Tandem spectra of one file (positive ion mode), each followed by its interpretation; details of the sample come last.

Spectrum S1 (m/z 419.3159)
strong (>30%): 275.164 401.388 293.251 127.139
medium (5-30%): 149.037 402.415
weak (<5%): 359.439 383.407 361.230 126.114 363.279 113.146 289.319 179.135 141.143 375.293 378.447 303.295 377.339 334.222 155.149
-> Ion formula probably C26H43O4+. tR 78.0 min.

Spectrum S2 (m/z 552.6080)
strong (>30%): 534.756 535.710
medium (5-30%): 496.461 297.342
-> Ion formula probably C37H78NO+. tR 78.1 min.

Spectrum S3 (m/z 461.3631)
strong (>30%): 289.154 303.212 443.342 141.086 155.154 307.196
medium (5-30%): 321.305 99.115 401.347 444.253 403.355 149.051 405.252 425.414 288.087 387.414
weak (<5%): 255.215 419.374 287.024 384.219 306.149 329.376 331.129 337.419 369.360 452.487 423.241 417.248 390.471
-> Ion formula probably C29H49O4+. This scan alone may not settle the call. Some main peaks are unassigned, so the spectrum may be mixed. tR 78.1 min.

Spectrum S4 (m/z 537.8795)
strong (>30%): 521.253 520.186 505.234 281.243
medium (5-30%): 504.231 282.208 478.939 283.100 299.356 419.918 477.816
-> Likely inorganic or metal-containing ion. This scan alone may not settle the call. (p = 0.78). tR 78.2 min.

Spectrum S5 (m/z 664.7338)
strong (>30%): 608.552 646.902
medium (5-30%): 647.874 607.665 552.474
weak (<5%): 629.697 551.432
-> Likely inorganic or metal-containing ion. This scan alone may not settle the call. (p = 0.78). tR 78.2 min.

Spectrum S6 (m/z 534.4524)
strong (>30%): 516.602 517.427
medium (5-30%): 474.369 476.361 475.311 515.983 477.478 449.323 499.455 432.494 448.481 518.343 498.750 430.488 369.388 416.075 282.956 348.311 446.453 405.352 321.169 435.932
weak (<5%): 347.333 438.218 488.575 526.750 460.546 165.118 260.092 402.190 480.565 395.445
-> Ion formula probably C33H60NO4+. tR 78.2 min.

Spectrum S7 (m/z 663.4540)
strong (>30%): 551.329 [C34H48O4P+ (loss of C8H16)] 495.266 [C30H40O4P+ (loss of C12H24)] 607.391 [C38H56O4P+ (loss of C4H8)]
medium (5-30%): 663.454 [C42H64O4P+ precursor]
weak (<5%): 439.204 [C26H32O4P+]
-> [M+H]+ of C42H63O4P; probably Tris(2,4-di-tert-butylphenyl)phosphate, CC(C)(C)c1ccc(OP(=O)(Oc2ccc(C(C)(C)C)cc2C(C)(C)C)Oc2ccc(C(C)(C)C)cc2C(C)(C)C)c(C(C)(C)C)c1 or a near isomer. Class: Organic phosphoric acids and derivatives. (p = 0.75). tR 78.2 min.
Candidates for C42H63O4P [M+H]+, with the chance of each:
- Tris(2,4-di-tert-butylphenyl)phosphate, CC(C)(C)c1ccc(OP(=O)(Oc2ccc(C(C)(C)C)cc2C(C)(C)C)Oc2ccc(C(C)(C)C)cc2C(C)(C)C)c(C(C)(C)C)c1 49%
- tris(3,5-ditert-butylphenyl) phosphate, CC(C)(C)c1cc(OP(=O)(Oc2cc(C(C)(C)C)cc(C(C)(C)C)c2)Oc2cc(C(C)(C)C)cc(C(C)(C)C)c2)cc(C(C)(C)C)c1 4%
- none of these 47%

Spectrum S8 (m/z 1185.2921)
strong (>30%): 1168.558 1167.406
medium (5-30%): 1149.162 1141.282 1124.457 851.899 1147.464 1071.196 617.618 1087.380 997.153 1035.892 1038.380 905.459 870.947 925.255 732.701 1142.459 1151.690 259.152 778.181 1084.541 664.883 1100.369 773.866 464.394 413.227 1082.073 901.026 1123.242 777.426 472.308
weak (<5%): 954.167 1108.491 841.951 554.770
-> Ion formula probably C54H57O30+. tR 78.3 min.

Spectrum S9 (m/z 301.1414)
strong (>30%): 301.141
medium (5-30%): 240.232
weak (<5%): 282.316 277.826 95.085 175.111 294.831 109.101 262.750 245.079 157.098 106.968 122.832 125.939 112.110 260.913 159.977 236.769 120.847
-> The ion is C16H22NaO4+. This ion alone may not settle the call. tR 78.3 min.

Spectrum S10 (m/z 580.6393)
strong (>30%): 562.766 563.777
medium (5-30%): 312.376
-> Ion formula probably C39H82NO+. tR 78.3 min.

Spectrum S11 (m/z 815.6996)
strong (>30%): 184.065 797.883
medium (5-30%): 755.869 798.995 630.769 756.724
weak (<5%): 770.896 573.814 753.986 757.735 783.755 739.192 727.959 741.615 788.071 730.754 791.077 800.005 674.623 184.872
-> Ion formula probably C47H96N2O6P+. (p = 0.57). tR 78.4 min.

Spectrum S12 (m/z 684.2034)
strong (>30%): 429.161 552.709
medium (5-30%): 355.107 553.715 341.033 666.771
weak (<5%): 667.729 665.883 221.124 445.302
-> Likely siloxane background ion. This scan alone may not settle the call. (p = 0.93). tR 78.4 min.

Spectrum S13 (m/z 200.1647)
strong (>30%): 158.118 [C8H16NO2+ (loss of C3H6)] 116.107 [C6H14NO+ (loss of C5H8O)] 200.164 [C11H22NO2+ precursor]
medium (5-30%): 139.123 98.096 [C6H12N+ (loss of C5H10O2)] 140.126 140.107 [C8H14NO+ (loss of C3H8O)]
weak (<5%): 99.081 97.076 158.152
-> Likely formula C11H21NO2 ([M+H]+, ion C11H22NO2+). (p = 0.74). tR 78.5 min.

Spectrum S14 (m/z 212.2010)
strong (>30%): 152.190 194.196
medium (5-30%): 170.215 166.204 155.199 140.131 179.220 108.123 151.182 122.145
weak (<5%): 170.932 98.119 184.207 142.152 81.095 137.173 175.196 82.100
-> Ion formula probably C13H26NO+. Some main peaks are unassigned, so the spectrum may be mixed. tR 78.5 min.

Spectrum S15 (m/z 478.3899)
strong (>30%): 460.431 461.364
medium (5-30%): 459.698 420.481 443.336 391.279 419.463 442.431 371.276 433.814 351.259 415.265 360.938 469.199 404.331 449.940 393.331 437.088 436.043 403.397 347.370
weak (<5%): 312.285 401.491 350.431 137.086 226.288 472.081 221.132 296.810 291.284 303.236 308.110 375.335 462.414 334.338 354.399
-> Ion formula probably C29H52NO4+. tR 78.6 min.

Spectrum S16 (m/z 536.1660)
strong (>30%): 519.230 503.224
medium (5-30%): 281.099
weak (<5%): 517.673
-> Likely siloxane background ion. This scan alone may not settle the call. (p = 0.93). tR 78.8 min.

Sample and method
Species: Homo sapiens
Acquired on: LTQ Orbitrap Velos
Time: 12 h
Material: primary lung fibroblasts
Method: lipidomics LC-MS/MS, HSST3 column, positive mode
Treatment: mock infection (control)
Data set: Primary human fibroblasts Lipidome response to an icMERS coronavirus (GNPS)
